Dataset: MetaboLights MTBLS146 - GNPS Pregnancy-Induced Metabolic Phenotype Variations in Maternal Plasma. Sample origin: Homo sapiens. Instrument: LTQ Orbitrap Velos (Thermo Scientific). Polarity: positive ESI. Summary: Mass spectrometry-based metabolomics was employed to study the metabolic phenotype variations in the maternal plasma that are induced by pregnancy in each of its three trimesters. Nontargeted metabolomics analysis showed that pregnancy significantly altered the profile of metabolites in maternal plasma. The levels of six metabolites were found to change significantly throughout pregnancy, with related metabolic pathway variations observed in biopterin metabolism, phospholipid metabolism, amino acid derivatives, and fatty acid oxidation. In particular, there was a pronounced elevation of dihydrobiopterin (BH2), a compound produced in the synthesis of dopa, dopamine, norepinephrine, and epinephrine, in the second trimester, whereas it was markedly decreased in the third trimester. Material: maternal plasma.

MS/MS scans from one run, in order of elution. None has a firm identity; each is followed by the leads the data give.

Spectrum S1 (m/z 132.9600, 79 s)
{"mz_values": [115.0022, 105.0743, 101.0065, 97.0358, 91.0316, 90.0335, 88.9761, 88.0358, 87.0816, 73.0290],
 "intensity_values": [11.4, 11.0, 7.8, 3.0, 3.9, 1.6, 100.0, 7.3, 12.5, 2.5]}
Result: Reads as inorganic or metal-containing ion. A better scan would help confirm this.

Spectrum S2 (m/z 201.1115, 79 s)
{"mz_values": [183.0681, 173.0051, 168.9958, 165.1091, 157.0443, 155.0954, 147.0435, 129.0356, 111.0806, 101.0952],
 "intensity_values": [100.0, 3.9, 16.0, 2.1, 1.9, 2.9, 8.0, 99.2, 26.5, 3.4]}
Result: Tentative composition C10H17O4+. A better scan would help confirm this. Much of the strong signal is not assigned to this ion.

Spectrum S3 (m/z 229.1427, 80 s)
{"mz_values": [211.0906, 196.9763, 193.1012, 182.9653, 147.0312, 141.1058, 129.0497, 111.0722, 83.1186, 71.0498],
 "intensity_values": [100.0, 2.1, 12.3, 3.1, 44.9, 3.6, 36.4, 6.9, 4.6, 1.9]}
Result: Tentative composition C12H21O4+. A better scan would help confirm this. Much of the strong signal is not assigned to this ion.

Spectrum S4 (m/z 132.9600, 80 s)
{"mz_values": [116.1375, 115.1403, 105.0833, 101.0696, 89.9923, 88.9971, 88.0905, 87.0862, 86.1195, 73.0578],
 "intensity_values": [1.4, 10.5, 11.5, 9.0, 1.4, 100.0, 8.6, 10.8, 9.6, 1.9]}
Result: Reads as inorganic or metal-containing ion. A better scan would help confirm this.

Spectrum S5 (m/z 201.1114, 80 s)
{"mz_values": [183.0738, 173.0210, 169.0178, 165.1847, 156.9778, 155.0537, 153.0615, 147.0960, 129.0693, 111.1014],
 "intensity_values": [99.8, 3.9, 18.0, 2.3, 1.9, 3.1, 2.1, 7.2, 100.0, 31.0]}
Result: Tentative composition C10H17O4+. A better scan would help confirm this.

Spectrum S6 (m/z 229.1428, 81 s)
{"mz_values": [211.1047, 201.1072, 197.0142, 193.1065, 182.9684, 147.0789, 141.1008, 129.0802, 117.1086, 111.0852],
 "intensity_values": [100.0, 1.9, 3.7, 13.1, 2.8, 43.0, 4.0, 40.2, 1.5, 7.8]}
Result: Tentative composition C12H21O4+. A better scan would help confirm this. Much of the strong signal is not assigned to this ion.

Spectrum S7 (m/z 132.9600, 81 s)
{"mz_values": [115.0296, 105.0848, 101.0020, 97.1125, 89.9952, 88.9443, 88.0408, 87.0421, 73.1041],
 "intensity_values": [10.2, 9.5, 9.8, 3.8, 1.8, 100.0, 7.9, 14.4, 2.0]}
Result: Reads as inorganic or metal-containing ion. A better scan would help confirm this.

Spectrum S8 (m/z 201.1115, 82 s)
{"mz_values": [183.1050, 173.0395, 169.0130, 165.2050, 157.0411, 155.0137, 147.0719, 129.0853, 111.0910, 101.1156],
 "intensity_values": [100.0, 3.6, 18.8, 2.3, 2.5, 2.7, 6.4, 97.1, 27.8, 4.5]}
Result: Tentative composition C10H17O4+. A better scan would help confirm this. Much of the strong signal is not assigned to this ion.

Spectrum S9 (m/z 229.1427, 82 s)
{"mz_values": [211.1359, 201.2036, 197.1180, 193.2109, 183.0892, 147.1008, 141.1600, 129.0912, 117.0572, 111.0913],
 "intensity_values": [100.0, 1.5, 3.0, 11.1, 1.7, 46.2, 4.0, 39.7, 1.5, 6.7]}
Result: Composition C12H21O4+; not identified further. A better scan would help confirm this.

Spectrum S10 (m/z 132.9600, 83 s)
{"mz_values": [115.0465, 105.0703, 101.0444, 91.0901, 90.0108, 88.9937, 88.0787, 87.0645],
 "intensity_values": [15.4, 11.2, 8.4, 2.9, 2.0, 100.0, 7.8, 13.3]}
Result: Reads as inorganic or metal-containing ion. A better scan would help confirm this.

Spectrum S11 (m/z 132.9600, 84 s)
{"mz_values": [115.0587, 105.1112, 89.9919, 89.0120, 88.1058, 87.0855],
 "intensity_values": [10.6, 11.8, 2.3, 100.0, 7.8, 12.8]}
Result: Reads as inorganic or metal-containing ion. A better scan would help confirm this.

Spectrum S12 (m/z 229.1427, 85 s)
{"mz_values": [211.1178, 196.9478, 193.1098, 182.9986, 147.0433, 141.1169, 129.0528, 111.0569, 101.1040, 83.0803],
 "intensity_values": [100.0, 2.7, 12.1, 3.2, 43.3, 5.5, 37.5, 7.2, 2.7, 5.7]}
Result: Tentative composition C12H21O4+. A better scan would help confirm this. Much of the strong signal is not assigned to this ion.

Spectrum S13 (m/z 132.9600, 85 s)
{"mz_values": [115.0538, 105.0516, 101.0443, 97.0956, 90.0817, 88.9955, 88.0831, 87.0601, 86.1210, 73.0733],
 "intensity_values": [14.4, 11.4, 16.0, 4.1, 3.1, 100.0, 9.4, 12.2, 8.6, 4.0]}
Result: Reads as inorganic or metal-containing ion. A better scan would help confirm this.

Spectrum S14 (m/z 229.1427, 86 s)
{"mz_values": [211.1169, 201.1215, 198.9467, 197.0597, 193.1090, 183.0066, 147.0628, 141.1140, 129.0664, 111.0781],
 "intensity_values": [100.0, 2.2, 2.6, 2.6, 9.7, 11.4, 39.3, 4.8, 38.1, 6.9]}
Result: Composition C12H21O4+; not identified further. A better scan would help confirm this. Much of the strong signal is not assigned to this ion.

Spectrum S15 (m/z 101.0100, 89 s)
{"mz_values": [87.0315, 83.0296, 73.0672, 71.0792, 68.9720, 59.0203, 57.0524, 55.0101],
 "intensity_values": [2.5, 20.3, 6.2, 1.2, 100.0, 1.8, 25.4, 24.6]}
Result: Reads as inorganic or metal-containing ion. A better scan would help confirm this.

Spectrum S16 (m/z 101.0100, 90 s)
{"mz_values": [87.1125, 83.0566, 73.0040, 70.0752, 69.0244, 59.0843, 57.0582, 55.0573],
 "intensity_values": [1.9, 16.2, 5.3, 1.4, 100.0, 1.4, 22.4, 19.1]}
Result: Reads as inorganic or metal-containing ion. A better scan would help confirm this.

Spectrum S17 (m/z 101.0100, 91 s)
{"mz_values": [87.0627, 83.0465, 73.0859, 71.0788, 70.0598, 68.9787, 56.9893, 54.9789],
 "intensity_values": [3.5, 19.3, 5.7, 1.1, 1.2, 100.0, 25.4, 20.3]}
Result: Reads as inorganic or metal-containing ion. A better scan would help confirm this.

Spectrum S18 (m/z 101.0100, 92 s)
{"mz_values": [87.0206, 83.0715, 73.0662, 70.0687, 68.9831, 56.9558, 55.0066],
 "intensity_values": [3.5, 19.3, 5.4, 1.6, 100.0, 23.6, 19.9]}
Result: Reads as inorganic or metal-containing ion.

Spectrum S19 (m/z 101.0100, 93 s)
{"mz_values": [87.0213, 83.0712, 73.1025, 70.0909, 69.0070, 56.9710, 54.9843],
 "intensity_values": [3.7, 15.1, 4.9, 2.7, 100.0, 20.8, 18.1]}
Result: Reads as inorganic or metal-containing ion. A better scan would help confirm this.

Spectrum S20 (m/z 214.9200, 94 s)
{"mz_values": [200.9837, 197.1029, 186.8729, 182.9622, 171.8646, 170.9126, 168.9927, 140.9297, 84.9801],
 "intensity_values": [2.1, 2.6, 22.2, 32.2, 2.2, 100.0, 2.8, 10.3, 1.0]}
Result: Reads as inorganic or metal-containing ion.

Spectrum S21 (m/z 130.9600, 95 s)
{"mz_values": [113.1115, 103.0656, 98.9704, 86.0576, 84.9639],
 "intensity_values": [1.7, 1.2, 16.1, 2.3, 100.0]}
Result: Reads as inorganic or metal-containing ion.

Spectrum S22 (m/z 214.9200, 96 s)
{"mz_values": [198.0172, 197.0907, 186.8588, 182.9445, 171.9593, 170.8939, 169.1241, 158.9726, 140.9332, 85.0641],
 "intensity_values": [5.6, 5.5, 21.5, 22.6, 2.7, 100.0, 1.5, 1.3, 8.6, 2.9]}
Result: Reads as inorganic or metal-containing ion.

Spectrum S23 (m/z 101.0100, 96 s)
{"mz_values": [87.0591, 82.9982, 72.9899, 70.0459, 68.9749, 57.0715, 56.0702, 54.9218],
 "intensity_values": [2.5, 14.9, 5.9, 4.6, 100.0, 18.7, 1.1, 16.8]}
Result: Reads as inorganic or metal-containing ion. A better scan would help confirm this.

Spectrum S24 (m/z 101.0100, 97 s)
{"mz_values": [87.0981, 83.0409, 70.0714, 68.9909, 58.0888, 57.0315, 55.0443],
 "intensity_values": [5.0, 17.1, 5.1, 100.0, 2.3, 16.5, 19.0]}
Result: Reads as inorganic or metal-containing ion. A better scan would help confirm this.

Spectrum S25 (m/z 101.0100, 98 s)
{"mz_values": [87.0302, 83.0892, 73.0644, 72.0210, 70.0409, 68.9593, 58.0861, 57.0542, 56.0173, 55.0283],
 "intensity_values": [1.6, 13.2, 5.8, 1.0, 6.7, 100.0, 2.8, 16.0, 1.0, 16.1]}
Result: Reads as inorganic or metal-containing ion. A better scan would help confirm this.

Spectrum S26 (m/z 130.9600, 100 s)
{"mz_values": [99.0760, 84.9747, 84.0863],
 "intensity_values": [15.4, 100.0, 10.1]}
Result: Reads as inorganic or metal-containing ion. A better scan would help confirm this.

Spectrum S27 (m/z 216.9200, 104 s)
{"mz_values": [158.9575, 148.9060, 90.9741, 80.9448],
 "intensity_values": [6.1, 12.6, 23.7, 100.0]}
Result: Reads as inorganic or metal-containing ion.

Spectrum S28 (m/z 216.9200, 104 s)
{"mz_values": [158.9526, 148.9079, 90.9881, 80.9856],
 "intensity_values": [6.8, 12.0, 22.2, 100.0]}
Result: Reads as inorganic or metal-containing ion.

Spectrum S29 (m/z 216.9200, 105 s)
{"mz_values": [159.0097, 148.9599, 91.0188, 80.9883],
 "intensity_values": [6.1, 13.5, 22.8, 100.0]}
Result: Reads as inorganic or metal-containing ion. A better scan would help confirm this.

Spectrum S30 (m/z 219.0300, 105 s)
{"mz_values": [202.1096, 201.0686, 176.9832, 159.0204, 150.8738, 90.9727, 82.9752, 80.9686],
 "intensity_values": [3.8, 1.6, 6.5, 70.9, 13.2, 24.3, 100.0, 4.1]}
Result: Reads as inorganic or metal-containing ion.

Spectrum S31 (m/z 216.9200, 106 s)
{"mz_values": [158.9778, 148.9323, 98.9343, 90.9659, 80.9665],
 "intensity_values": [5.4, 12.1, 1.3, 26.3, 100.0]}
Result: Reads as inorganic or metal-containing ion.

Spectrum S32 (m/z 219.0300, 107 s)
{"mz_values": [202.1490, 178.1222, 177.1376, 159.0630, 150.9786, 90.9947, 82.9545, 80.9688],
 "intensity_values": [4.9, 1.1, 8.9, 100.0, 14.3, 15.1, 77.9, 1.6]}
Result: Reads as inorganic or metal-containing ion. A better scan would help confirm this.

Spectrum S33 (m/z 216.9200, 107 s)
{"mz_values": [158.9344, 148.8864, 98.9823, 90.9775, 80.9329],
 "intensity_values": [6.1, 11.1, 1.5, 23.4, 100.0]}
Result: Reads as inorganic or metal-containing ion.

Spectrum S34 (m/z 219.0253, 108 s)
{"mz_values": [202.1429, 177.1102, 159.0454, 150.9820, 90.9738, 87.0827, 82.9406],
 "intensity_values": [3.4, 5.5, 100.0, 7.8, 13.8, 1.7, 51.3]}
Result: Reads as inorganic or metal-containing ion. A better scan would help confirm this.
